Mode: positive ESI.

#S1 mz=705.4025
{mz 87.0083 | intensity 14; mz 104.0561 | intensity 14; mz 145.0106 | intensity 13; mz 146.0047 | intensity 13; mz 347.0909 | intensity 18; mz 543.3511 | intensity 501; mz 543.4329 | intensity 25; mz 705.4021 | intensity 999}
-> Precursor loses C6H10O5 to 543.3511. Tentative composition C33H62NaO14+. Collision energy 27.5.

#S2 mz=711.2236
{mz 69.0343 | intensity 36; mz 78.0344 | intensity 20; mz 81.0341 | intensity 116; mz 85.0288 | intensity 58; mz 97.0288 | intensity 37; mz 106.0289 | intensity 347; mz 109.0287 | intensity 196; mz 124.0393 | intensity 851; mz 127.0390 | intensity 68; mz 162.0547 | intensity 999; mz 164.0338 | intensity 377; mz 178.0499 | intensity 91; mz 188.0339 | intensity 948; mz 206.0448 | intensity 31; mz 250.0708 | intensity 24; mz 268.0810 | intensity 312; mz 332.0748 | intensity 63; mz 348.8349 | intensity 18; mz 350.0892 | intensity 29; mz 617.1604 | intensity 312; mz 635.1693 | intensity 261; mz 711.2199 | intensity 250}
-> Fragments with one fitting formula: 127.0390 C6H7O3+, 124.0393 C6H6NO2+, 109.0287 C6H5O2+, 85.0288 C4H5O2+, 81.0341 C5H5O+. No confident formula. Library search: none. Collision energy 27.5.

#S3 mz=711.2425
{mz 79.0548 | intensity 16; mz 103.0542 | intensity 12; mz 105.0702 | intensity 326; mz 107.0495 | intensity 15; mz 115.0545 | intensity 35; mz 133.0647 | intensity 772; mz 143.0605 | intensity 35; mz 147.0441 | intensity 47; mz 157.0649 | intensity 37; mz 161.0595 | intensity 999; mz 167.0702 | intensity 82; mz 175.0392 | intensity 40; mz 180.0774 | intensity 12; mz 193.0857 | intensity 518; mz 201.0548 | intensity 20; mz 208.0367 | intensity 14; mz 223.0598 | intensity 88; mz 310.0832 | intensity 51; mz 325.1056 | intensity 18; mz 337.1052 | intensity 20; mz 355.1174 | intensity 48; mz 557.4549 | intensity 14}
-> Formula candidates: C21H48N2O22P+ (score 0.60, explains 98%); C26H44N2NaO19+ (score 0.40, explains 98%). Assuming C21H48N2O22P+: fragments: 193.0857 C11H13O3+, 161.0595 C10H9O2+, 133.0647 C9H9O+. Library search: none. Collision energy 27.5.

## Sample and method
Species named by the depositors: Oryza sativa
Acquired on: Q Exactive
Study: Reference metabolome of Oryza sativa, several tissues, redundant spectra removed
